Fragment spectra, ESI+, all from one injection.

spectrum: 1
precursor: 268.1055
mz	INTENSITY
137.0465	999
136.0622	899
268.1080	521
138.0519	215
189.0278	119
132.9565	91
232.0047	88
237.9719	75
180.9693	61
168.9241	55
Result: Precursor loses C5H8O4 to 136.0622. Retention 1.1 min.

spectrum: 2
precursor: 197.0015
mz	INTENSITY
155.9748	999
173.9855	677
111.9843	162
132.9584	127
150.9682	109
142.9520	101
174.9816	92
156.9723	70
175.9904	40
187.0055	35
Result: Likely inorganic or metal-containing ion. Retention 1.0 min.

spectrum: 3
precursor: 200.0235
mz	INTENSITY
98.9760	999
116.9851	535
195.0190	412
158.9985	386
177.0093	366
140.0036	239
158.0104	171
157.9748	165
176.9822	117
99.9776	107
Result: Probably not a sample metabolite as such: calcium adduct ion, CaC6H10NO4+. Retention 1.7 min.

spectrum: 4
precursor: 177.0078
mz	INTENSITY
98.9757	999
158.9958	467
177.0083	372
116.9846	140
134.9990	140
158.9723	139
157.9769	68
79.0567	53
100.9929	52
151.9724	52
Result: Likely inorganic or metal-containing ion. Retention 1.2 min.

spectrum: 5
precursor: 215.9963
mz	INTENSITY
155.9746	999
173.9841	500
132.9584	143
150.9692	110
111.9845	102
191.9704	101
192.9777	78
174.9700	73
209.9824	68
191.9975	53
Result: Likely inorganic or metal-containing ion. Retention 0.9 min.

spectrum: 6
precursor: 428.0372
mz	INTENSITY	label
136.0614	999	C5H6N5+
428.0392	438	C10H16N5O10P2+ (precursor)
348.0688	145	C10H15N5O7P+ loss of HPO3
136.0822	100
235.0220	92
304.8375	90
201.0175	79
318.0683	79
425.2930	79
146.9833	74	C4H4O4P+
Result: [M+H]+ of C10H15N5O10P2; probably Adenosine 5'-diphosphate, Nc1ncnc2c1ncn2C1OC(COP(=O)(O)OP(=O)(O)O)C(O)C1O or a near isomer. Retention 0.6 min.
Candidates for C10H15N5O10P2 [M+H]+, with the chance of each: Adenosine 5'-diphosphate, Nc1ncnc2c1ncn2C1OC(COP(=O)(O)OP(=O)(O)O)C(O)C1O 0.26; Nc1ncnc2c1ncn2C1OC(CO)C(OP(=O)(O)OP(=O)(O)O)C1O 0.07; Adenosine 3',5'-diphosphate, Nc1ncnc2c1ncn2C1OC(COP(=O)(O)O)C(OP(=O)(O)O)C1O 0.04; adenosine-2'-5'-diphosphate, Nc1ncnc2c1ncn2C1OC(COP(=O)(O)O)C(O)C1OP(=O)(O)O 0.04; something else 0.59

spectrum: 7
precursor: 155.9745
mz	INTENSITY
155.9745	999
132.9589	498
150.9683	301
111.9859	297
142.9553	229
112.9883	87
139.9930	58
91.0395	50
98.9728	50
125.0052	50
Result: Likely inorganic or metal-containing ion. Retention 0.8 min.

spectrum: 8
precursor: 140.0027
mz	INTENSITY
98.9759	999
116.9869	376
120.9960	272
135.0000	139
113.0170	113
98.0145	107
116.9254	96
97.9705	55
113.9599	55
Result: Likely inorganic or metal-containing ion. Retention 1.6 min.

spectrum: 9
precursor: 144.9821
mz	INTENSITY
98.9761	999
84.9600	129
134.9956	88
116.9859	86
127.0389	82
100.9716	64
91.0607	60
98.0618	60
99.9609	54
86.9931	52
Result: Best ion formula, uncertain: C2H7ClO3P+. Retention 1.5 min.
Candidates for C2H6ClO3P [M+H]+, with the chance of each: Ethephon, O=P(O)(O)CCCl 0.39; something else 0.61

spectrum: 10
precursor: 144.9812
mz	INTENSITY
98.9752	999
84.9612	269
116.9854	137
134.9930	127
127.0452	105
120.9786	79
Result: Likely inorganic or metal-containing ion. Retention 1.6 min.

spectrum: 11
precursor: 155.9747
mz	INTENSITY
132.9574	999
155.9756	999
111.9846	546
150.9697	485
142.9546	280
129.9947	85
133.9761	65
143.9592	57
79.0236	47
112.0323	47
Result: Likely inorganic or metal-containing ion. Retention 0.9 min.

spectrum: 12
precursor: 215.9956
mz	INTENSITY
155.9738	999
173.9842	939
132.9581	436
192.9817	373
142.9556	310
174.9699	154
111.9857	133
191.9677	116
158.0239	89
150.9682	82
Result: Likely inorganic or metal-containing ion. Retention 1.5 min.

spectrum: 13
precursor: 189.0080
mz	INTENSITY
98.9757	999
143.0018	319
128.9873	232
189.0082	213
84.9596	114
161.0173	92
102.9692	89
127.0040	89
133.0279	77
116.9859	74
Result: Likely metal adduct ion. Retention 1.0 min.

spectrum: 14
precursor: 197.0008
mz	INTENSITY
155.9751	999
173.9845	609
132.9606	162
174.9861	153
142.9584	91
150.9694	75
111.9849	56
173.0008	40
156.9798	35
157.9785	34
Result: Likely inorganic or metal-containing ion. Retention 1.5 min.

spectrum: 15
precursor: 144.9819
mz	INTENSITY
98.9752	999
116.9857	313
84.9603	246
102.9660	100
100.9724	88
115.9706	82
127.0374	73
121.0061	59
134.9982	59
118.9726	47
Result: Likely inorganic or metal-containing ion. Retention 1.6 min.

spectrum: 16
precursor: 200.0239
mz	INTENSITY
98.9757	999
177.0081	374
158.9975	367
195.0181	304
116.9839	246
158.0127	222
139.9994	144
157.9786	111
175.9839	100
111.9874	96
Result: Probably not a sample metabolite as such: calcium adduct ion, CaC6H10NO4+. Retention 1.4 min.

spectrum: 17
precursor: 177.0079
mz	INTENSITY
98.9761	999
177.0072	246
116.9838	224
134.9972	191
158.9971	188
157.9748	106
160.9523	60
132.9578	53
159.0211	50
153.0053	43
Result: Likely inorganic or metal-containing ion. Retention 1.1 min.

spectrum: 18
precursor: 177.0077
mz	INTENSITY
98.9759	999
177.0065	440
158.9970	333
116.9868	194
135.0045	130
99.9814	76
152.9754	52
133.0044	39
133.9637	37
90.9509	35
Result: Likely inorganic or metal-containing ion. Retention 1.5 min.

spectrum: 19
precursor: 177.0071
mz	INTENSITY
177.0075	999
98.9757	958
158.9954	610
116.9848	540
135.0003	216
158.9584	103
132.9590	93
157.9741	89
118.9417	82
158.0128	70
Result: Likely inorganic or metal-containing ion. Retention 1.3 min.

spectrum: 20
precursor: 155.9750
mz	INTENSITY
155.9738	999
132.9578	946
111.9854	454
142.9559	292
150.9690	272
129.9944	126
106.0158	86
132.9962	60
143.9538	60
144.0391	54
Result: Likely inorganic or metal-containing ion. Retention 0.9 min.

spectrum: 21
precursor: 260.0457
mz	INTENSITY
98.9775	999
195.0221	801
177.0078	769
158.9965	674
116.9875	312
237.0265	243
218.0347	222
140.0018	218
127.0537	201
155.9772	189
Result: Probably not a sample metabolite as such: calcium adduct ion, CaC8H14NO6+. Retention 1.4 min.

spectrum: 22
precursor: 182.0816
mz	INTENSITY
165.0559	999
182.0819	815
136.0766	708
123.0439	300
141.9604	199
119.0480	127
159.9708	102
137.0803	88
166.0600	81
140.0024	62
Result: Composition C9H12NO3+; not identified further. A better scan would help confirm this. Retention 0.6 min.

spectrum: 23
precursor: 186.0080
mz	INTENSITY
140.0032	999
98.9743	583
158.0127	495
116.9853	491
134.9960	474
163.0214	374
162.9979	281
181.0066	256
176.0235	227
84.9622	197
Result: Probably not a sample metabolite as such: calcium adduct ion, CaC6H7N2ONa+. Retention 0.7 min.

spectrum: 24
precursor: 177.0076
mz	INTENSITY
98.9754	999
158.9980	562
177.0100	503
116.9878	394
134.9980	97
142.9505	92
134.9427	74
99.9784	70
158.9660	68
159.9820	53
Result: Likely inorganic or metal-containing ion. Retention 1.2 min.

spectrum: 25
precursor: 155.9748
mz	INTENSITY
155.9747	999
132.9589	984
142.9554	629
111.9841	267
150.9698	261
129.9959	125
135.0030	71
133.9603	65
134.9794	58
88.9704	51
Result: Likely inorganic or metal-containing ion. Retention 0.8 min.

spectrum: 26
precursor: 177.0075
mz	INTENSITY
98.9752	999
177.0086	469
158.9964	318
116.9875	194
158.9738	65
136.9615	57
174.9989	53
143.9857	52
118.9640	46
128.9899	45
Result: Likely inorganic or metal-containing ion. Retention 1.3 min.

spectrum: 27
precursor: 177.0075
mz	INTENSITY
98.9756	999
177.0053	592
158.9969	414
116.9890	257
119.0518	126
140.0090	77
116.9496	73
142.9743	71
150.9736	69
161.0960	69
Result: Likely inorganic or metal-containing ion. Retention 1.6 min.

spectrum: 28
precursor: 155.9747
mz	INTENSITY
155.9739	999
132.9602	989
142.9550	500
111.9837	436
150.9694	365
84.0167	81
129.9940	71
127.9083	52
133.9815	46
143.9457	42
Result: Likely inorganic or metal-containing ion. Retention 1.4 min.

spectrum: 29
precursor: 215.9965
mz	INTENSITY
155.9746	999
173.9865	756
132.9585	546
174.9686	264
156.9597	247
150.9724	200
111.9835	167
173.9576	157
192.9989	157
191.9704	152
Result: Likely inorganic or metal-containing ion. Retention 1.0 min.

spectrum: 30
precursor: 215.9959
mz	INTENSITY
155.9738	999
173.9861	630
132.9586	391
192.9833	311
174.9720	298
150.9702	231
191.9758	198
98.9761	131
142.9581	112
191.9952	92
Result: Likely inorganic or metal-containing ion. Retention 1.5 min.

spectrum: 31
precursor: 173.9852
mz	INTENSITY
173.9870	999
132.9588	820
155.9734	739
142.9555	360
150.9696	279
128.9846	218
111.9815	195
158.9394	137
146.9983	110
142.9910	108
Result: Likely inorganic or metal-containing ion. Retention 1.5 min.

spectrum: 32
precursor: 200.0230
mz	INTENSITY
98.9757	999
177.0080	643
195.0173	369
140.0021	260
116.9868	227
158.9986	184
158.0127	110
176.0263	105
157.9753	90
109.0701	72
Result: Probably not a sample metabolite as such: calcium adduct ion, CaC6H10NO4+. Retention 1.7 min.

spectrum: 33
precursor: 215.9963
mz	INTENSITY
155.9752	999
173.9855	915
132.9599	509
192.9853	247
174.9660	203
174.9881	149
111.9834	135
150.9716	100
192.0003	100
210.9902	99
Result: Likely inorganic or metal-containing ion. Retention 0.9 min.

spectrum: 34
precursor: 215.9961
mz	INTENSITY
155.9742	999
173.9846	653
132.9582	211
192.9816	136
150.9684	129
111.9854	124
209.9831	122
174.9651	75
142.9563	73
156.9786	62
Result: Likely inorganic or metal-containing ion. Retention 1.5 min.

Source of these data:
Sample origin: Mus musculus
Instrument: Bruker impact HD (Q-TOF)
Study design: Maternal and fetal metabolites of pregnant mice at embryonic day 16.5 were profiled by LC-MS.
Time: embryonic day 16.5
Title: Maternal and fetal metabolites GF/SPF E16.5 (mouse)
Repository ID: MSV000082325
